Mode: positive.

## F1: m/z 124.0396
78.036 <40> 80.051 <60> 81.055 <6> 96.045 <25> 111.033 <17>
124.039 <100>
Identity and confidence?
Ion formula C6H6NO2+; adduct and structure open. Possibly formed in the source. It comes off at 0.3 min.

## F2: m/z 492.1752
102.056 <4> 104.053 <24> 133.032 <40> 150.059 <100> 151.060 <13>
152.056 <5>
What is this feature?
Candidate ion formulas, none certain: C17H34NO13S+ (score 0.12, explains 90%). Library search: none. It comes off at 0.3 min.

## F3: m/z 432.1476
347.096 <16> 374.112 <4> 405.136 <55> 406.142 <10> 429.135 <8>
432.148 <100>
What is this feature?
Likely formula C16H27NO11 ([M+Na]+, ion C16H27NNaO11+). Likely class: Organooxygen compounds. It comes off at 0.5 min.
Peak assignments: m/z 347.096 C12H20NaO10+ (C4H7NO lost) | m/z 405.136 C15H26NaO11+ (HCN lost) | m/z 432.148 precursor
Candidates for C16H27NO11 [M+Na]+, with the chance of each: Linustatin, CC(C)(C#N)OC1OC(COC2OC(CO)C(O)C(O)C2O)C(O)C(O)C1O (0.20) | something else (0.80)

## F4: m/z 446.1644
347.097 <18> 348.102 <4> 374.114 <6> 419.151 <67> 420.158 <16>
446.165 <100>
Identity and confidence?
Likely formula C17H29NO11 ([M+Na]+, ion C17H29NNaO11+). It comes off at 0.8 min.

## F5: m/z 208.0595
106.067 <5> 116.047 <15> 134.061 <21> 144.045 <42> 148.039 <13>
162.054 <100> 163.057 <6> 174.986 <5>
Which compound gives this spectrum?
Mass differences fit CH2O2 to 162.054, C2H4O2 to 148.039. No formula scored well. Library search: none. It comes off at 1.7 min.

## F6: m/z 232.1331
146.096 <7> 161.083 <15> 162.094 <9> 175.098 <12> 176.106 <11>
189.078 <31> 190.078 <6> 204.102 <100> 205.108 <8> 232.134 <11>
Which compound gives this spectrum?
Best ion formula, uncertain: C14H18NO2+. This ion alone may not settle the call. It comes off at 5.3 min.
Peak assignments: m/z 161.083 C10H11NO+• | m/z 204.102 C12H14NO2+ (C2H4 lost) | m/z 232.134 precursor

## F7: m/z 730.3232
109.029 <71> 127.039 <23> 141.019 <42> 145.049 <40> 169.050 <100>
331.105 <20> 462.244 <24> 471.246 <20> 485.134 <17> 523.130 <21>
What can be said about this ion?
Small ions: 169.050 C8H9O4+, 141.019 C6H5O4+, 109.029 C6H5O2+. No formula scored well. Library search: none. It comes off at 5.4 min.

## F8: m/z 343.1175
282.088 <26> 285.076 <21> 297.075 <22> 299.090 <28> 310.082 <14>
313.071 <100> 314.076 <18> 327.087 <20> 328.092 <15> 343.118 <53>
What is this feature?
Tentatively Tetramethylkaempferol, COc1ccc(-c2oc3cc(OC)cc(OC)c3c(=O)c2OC)cc1 or a related isomer (C19H18O6, [M+H]+). Likely class: Flavonoids. A better scan would help confirm this. It comes off at 5.8 min.
Peak assignments: m/z 282.088 C17H14O4+• | m/z 285.076 C16H13O5+ (C3H6O lost) | m/z 297.075 C17H13O5+ (C2H6O lost) | m/z 313.071 C17H13O6+ (C2H6 lost) | m/z 327.087 C18H15O6+ (CH4 lost) | m/z 343.118 precursor

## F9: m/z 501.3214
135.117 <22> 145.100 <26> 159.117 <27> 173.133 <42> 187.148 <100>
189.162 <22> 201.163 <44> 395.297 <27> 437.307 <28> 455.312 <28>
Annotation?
Likely formula C30H44O6 ([M+H]+, ion C30H45O6+). It comes off at 6.0 min.
Peak assignments: m/z 135.117 C10H15+ | m/z 159.117 C12H15+ | m/z 173.133 C13H17+ | m/z 187.148 C14H19+ | m/z 201.163 C15H21+ | m/z 437.307 C29H41O3+ (CH2O2 + H2O lost)

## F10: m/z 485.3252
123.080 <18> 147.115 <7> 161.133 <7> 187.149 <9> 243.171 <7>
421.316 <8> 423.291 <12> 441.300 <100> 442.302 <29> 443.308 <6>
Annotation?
Best ion formula, uncertain: C30H45O5+. It comes off at 6.1 min.
Peak assignments: m/z 123.080 C8H11O+ | m/z 161.133 C12H17+ | m/z 187.149 C14H19+ | m/z 423.291 C28H39O3+ (C2H6O2 lost) | m/z 441.300 C28H41O4+ (C2H4O lost)

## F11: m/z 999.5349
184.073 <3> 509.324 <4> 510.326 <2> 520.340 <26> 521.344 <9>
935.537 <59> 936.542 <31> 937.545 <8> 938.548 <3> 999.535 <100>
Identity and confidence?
Best ion formula, uncertain: C51H76N8NaO9S+. It comes off at 6.8 min.

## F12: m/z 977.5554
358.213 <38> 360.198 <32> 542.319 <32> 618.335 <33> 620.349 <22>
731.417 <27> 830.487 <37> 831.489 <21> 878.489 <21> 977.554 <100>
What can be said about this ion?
Tentatively Cyclolinopeptide E, CCC(C)C1NC(=O)C(Cc2ccccc2)NC(=O)C(C(C)CC)NC(=O)C2CCCN2C(=O)C(Cc2ccccc2)NC(=O)C(C(C)C)NC(=O)C(C(C)CC)NC(=O)C(CC[S+](C)[O-])NC1=O or a related isomer (C51H76N8O9S, [M+H]+). Likely class: Carboxylic acids and derivatives. It comes off at 6.8 min.
Candidates for C51H76N8O9S [M+H]+, with the chance of each: CCC(C)C1N=C(O)C(Cc2ccccc2)N=C(O)C(CC(C)C)N=C(O)C2CCCN2C(=O)C(Cc2ccccc2)N=C(O)C(C(C)C)N=C(O)C(CC(C)C)N=C(O)C(CC[S+](C)[O-])N=C1O (0.30) | Cyclolinopeptide E, CCC(C)C1NC(=O)C(Cc2ccccc2)NC(=O)C(C(C)CC)NC(=O)C2CCCN2C(=O)C(Cc2ccccc2)NC(=O)C(C(C)C)NC(=O)C(C(C)CC)NC(=O)C(CC[S+](C)[O-])NC1=O (0.10) | something else (0.60)

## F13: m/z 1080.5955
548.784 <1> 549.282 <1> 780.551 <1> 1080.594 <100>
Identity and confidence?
Best ion formula, uncertain: C56H83N9NaO9S+. This ion alone may not settle the call. It comes off at 7.4 min.

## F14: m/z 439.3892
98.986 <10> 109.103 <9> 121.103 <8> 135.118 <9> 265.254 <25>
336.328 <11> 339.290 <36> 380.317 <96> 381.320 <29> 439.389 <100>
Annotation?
Best ion formula, uncertain: C26H51N2O3+. A better scan would help confirm this. It comes off at 7.5 min.
Peak assignments: m/z 265.254 C18H33O+ | m/z 339.290 C21H39O3+ | m/z 380.317 C23H42NO3+ (C3H9N lost) | m/z 439.389 precursor

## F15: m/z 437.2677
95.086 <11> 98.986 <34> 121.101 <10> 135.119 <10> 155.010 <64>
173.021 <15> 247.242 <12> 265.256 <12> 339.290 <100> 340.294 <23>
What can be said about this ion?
Likely formula C21H41O7P ([M+H]+, ion C21H42O7P+). Likely class: Glycerophospholipids. A better scan would help confirm this. It comes off at 7.6 min.
Peak assignments: m/z 95.086 C7H11+ | m/z 121.101 C9H13+ | m/z 155.010 C3H8O5P+ | m/z 173.021 C3H10O6P+ | m/z 247.242 C18H31+ | m/z 339.290 C21H39O3+ (H3PO4 lost)
Candidates for C21H41O7P [M+H]+, with the chance of each: CCCCCCC=CCCCCCCCC(=O)OCC(O)COP(=O)(O)OCC (in silico) (0.15) | something else (0.85)

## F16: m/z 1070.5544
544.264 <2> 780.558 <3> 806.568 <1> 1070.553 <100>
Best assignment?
Best ion formula, uncertain: C57H77N9NaO8S+. This ion alone may not settle the call. It comes off at 7.8 min.

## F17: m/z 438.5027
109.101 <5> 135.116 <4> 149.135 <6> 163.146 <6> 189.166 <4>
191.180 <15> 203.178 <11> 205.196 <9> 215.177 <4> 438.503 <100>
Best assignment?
Best ion formula, uncertain: C30H64N+. A better scan would help confirm this. It comes off at 8.7 min.

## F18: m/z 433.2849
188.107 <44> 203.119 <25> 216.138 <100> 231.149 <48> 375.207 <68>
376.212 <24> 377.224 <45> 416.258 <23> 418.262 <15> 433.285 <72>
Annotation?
[M+H]+ of C28H36N2O2, probably CCOc1ccc2c(c1)C(C)=CC(C)(C)N2c1cc(OCC)cc2c1NC(C)(C)C=C2C. Likely class: Quinolines and derivatives. It comes off at 9.3 min.
Peak assignments: m/z 188.107 C12H14NO+ | m/z 203.119 C12H15N2O+ | m/z 216.138 C14H18NO+ | m/z 231.149 C14H19N2O+ | m/z 375.207 C24H27N2O2+ (C4H10 lost) | m/z 377.224 C24H29N2O2+ (C4H8 lost) | m/z 416.258 C28H34NO2+ (NH3 lost) | m/z 418.262 C27H34N2O2+• | m/z 433.285 precursor
Candidates for C28H36N2O2 [M+H]+, with the chance of each: CCOc1ccc2c(c1)C(C)=CC(C)(C)N2c1cc(OCC)cc2c1NC(C)(C)C=C2C (0.72) | something else (0.28)

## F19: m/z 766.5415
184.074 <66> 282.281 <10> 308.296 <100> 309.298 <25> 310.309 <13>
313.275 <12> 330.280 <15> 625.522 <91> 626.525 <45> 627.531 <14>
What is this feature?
Best ion formula, uncertain: C43H77NO8P+. Likely class: Glycerophospholipids. It comes off at 9.6 min.
Peak assignments: m/z 184.074 C5H15NO4P+ | m/z 282.281 C18H36NO+ | m/z 308.296 C20H38NO+ | m/z 313.275 C19H37O3+ | m/z 330.280 C22H36NO+ | m/z 625.522 C41H69O4+

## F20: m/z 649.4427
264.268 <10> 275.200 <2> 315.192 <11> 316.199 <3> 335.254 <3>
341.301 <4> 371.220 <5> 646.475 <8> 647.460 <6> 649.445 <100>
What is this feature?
No formula scored well. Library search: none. It comes off at 10.0 min.

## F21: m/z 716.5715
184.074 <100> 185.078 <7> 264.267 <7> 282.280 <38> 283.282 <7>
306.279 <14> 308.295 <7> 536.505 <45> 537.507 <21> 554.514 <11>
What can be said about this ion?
Best ion formula, uncertain: C39H79N3O6P+. This ion alone may not settle the call. It comes off at 10.2 min.
Peak assignments: m/z 184.074 C5H15NO4P+ | m/z 282.280 C18H36NO+ | m/z 306.279 C20H36NO+ | m/z 308.295 C20H38NO+

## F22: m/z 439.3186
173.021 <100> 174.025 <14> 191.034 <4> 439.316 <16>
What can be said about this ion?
Likely formula C27H44O3 ([M+Na]+, ion C27H44NaO3+). Likely class: Cinnamic acids and derivatives. This ion alone may not settle the call. It comes off at 10.4 min.
Peak assignments: m/z 173.021 C8H6NaO3+ | m/z 439.316 precursor

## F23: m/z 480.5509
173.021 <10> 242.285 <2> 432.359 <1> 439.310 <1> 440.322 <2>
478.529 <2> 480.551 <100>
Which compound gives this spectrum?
Best ion formula, uncertain: C33H70N+. A better scan would help confirm this. It comes off at 10.4 min.

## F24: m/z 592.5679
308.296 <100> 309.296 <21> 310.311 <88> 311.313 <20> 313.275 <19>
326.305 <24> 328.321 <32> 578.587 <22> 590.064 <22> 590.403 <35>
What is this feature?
Tentatively 2-(octadecanoylamino)ethyl (Z)-octadec-9-enoate, CCCCCCCCC=CCCCCCCCC(=O)OCCNC(=O)CCCCCCCCCCCCCCCCC or a related isomer (C38H73NO3, [M+H]+). Likely class: Fatty Acyls. It comes off at 10.7 min.
Peak assignments: m/z 308.296 C20H38NO+ | m/z 310.311 C20H40NO+ | m/z 313.275 C19H37O3+ | m/z 326.305 C20H40NO2+ | m/z 328.321 C20H42NO2+
Candidates for C38H73NO3 [M+H]+, with the chance of each: 2-(octadecanoylamino)ethyl (Z)-octadec-9-enoate, CCCCCCCCC=CCCCCCCCC(=O)OCCNC(=O)CCCCCCCCCCCCCCCCC (0.51) | N-(2-hydroxyethyl)-N-[(Z)-octadec-9-enoyl]octadecanamide, CCCCCCCCC=CCCCCCCCC(=O)N(CCO)C(=O)CCCCCCCCCCCCCCCCC (0.08) | something else (0.41)

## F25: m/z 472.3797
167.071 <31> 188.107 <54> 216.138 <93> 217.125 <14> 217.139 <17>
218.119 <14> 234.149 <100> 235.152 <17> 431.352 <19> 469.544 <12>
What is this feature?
Best ion formula, uncertain: C30H50NO3+. It comes off at 10.7 min.
Peak assignments: m/z 167.071 C9H11O3+ | m/z 188.107 C12H14NO+ | m/z 216.138 C14H18NO+ | m/z 234.149 C14H20NO2+ | m/z 431.352 C28H47O3+ (C2H3N lost)

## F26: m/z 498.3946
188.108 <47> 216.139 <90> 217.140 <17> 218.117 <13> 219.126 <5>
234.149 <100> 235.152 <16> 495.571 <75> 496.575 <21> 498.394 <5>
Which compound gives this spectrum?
Best ion formula, uncertain: C32H52NO3+. It comes off at 10.7 min.
Peak assignments: m/z 188.108 C12H14NO+ | m/z 216.139 C14H18NO+ | m/z 218.117 C13H16NO2+ | m/z 234.149 C14H20NO2+ | m/z 498.394 precursor

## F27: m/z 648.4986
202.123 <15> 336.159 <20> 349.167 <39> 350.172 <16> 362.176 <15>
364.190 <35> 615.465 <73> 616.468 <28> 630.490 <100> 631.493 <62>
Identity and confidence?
Best ion formula, uncertain: C42H66NO4+. It comes off at 10.8 min.
Peak assignments: m/z 202.123 C13H16NO+ | m/z 336.159 C21H22NO3+ | m/z 349.167 C22H23NO3+• | m/z 364.190 C23H26NO3+ | m/z 615.465 C41H61NO3+• | m/z 630.490 C42H64NO3+ (H2O lost)

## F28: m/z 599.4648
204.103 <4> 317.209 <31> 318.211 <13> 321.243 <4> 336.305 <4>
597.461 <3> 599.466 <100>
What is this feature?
Likely formula C36H64O5 ([M+Na]+, ion C36H64NaO5+). It comes off at 10.9 min.
Peak assignments: m/z 317.209 C18H30NaO3+ | m/z 321.243 C20H33O3+

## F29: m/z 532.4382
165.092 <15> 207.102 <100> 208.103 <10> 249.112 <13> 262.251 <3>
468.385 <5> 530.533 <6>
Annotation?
Likely formula C33H54O4 ([M+NH4]+, ion C33H58NO4+). A better scan would help confirm this. It comes off at 11.0 min.
Peak assignments: m/z 165.092 C10H13O2+ | m/z 207.102 C12H15O3+ | m/z 249.112 C14H17O4+ | m/z 468.385 C31H50NO2+ (C2H8O2 lost)
Candidates for C33H54O4 [M+NH4]+, with the chance of each: CC(=O)Oc1c(C)c(C)c(OC(C)=O)c(CC=C(C)CCCC(C)CCCC(C)CCCC(C)C)c1C (0.42) | CCCCCCCCCCCCCCCCC(C)=CCc1c(C)c(OC(C)=O)c(C)c(C)c1OC(C)=O (0.06) | something else (0.52)

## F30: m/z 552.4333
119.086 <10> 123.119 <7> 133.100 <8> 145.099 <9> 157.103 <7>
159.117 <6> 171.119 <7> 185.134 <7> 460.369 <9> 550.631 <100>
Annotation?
Small ions: 159.117 C12H15+, 119.086 C9H11+. No formula scored well. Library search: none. It comes off at 11.1 min.

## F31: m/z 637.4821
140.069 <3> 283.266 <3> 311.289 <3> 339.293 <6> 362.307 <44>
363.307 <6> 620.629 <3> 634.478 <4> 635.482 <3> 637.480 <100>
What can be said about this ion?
Best ion formula, uncertain: C39H66NaO5+. A better scan would help confirm this. It comes off at 11.2 min.

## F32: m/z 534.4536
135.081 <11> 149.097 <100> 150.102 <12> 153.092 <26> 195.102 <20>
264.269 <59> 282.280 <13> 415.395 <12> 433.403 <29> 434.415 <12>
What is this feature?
Small ions: 149.097 C10H13O+, 135.081 C9H11O+. Candidate ion formulas, none certain: C33H60NO4+ (score 0.45, explains 71%). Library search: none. It comes off at 11.3 min.

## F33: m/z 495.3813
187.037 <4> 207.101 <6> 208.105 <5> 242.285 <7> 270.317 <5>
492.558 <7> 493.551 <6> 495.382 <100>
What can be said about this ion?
Ion formula C31H52NaO3+; adduct and structure open. This ion alone may not settle the call. It comes off at 11.4 min.

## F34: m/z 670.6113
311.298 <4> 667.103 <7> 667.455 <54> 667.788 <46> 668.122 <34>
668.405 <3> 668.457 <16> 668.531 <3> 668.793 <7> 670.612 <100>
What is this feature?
Ion formula C42H81NNaO3+; adduct and structure open. This ion alone may not settle the call. Some main peaks are unassigned, so the spectrum may be mixed. It comes off at 11.7 min.

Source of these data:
Source given for the study: food metagenome
Instrument: maXis
This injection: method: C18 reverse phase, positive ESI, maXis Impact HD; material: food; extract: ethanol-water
Project: GFOP - Food - Plate1-26;28
